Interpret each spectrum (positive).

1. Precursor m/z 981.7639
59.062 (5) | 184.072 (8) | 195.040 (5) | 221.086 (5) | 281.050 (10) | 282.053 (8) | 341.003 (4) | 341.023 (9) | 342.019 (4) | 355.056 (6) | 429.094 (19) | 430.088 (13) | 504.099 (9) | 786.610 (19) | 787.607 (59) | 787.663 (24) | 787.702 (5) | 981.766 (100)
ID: Ion formula probably C56H106N2O9P+. Elutes at 9.7 min.

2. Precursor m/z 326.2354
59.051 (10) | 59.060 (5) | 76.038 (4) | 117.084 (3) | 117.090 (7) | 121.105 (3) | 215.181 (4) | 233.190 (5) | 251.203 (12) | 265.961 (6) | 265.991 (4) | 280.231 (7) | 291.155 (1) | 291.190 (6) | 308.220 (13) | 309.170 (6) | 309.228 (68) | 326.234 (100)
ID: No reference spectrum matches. No confident formula. Precursor loses CH2O2 to 280.231, C2H5NO2 to 251.203. Low-mass fragments fit 76.038 C2H6NO2+, 59.060 C2H7N2+. Elutes at 13.0 min.

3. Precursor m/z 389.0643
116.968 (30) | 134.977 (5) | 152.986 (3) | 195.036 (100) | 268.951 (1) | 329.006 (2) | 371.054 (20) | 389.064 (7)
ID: The ion at 195.036 would be the monomer if this is a proton-bound dimer. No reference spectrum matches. No confident formula. Precursor loses H2O to 371.054. Elutes at 18.5 min.

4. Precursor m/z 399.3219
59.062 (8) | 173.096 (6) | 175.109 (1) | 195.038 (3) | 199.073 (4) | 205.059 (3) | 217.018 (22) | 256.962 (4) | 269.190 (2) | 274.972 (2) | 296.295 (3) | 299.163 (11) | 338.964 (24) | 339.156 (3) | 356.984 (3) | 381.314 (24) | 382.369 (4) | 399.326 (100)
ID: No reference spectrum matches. No confident formula. Precursor loses H2O to 381.314. Elutes at 15.0 min.

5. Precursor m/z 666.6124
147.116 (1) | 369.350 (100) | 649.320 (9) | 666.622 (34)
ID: Ion formula probably C45H80NO2+. This scan alone may not settle the call. Estimated probability 0.56. Elutes at 16.6 min.
Peak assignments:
  369.350: C27H45+
  666.622: C45H80NO2+ (precursor)

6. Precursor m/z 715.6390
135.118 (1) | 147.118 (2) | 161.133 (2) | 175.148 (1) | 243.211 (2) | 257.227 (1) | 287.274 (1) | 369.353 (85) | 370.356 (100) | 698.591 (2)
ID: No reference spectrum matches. Ranked ion formulas (unconfirmed): C45H83N2O4+, score 0.12. Elutes at 10.5 min.

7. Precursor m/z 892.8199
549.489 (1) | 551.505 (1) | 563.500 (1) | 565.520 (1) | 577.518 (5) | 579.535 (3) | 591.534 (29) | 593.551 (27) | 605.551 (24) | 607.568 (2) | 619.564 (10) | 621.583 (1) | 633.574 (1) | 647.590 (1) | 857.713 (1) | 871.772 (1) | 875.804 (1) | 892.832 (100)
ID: Ion formula probably C56H108NO6+. Elutes at 11.0 min.

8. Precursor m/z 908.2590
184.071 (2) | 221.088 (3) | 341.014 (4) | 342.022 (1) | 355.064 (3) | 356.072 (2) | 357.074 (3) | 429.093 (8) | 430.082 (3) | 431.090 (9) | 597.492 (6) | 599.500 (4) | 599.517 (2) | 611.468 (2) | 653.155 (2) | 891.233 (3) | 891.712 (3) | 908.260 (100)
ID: Reads as siloxane background ion. This scan alone may not settle the call. Estimated probability 0.93. Elutes at 9.4 min.

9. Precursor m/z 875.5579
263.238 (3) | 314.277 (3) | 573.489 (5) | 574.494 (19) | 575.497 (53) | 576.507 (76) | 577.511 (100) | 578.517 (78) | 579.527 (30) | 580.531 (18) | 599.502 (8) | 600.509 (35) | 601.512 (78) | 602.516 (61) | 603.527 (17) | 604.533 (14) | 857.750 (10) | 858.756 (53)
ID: Ion formula probably C46H84O13P+. The call may need more than this one scan. Estimated probability 0.51. Elutes at 10.3 min.
Peak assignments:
  573.489: C37H65O4+
  574.494: C37H66O4+•
  599.502: C39H67O4+
  600.509: C39H68O4+•

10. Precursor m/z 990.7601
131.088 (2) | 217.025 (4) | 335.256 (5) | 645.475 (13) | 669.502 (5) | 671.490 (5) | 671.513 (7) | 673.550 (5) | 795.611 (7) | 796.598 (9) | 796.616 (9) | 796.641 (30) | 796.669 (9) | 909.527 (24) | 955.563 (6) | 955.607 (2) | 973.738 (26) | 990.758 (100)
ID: Ion formula probably C65H100NO6+. This scan alone may not settle the call. Estimated probability 0.73. Elutes at 9.7 min.
Peak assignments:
  645.475: C42H63NO4+•
  669.502: C49H65O+
  671.490: C44H65NO4+•
  796.598: C53H80O5+•
  796.616: C57H80O2+•
  796.669: C55H88O3+•
  990.758: C65H100NO6+ (precursor)

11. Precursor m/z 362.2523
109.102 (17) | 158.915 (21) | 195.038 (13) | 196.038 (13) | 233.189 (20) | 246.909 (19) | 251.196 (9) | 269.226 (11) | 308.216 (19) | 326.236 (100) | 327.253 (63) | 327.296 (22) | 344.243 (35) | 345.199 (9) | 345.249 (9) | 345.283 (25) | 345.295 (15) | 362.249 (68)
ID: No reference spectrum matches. No confident formula. Precursor loses H2O to 344.243. Low-mass fragments fit 109.102 C8H13+. Elutes at 18.0 min.

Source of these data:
Run type: pooled QC
Method: positive mode
Project: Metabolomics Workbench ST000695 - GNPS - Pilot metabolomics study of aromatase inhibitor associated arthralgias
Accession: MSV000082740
